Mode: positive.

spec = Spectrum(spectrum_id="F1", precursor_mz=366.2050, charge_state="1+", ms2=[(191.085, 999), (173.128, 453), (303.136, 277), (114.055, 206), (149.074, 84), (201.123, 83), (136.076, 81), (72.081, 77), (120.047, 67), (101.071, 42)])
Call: Formula candidates: C15H32N3O5S+ 0.27. By mass alone: 114.055 C5H8NO2+, 72.081 C4H10N+. RT 1.8 min.

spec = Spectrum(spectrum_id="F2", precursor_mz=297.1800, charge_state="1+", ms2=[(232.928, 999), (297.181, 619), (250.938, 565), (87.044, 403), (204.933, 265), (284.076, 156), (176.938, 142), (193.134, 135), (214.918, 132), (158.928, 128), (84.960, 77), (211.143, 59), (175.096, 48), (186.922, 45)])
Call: Reads as inorganic or metal-containing ion. Confidence 0.80. RT 2.0 min.

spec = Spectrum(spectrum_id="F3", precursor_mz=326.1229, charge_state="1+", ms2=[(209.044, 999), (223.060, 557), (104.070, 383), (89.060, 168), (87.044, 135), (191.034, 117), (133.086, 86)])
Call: Tentative composition C15H20NO7+. Confidence 0.68. RT 2.1 min.
Fragment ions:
- m/z 87.044 C4H7O2+
- m/z 89.060 C4H9O2+
- m/z 133.086 C6H13O3+
- m/z 191.034 C10H7O4+
- m/z 209.044 C10H9O5+
- m/z 223.060 C11H11O5+

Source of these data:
Source given for the study: environmental samples
Acquired on: Q Exactive
Preparation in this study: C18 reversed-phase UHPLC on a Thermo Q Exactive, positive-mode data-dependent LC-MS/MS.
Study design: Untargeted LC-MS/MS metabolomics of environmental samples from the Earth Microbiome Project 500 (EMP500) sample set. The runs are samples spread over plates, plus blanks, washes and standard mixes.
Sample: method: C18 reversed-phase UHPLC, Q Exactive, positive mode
Study: EMP 500 Metabolomics
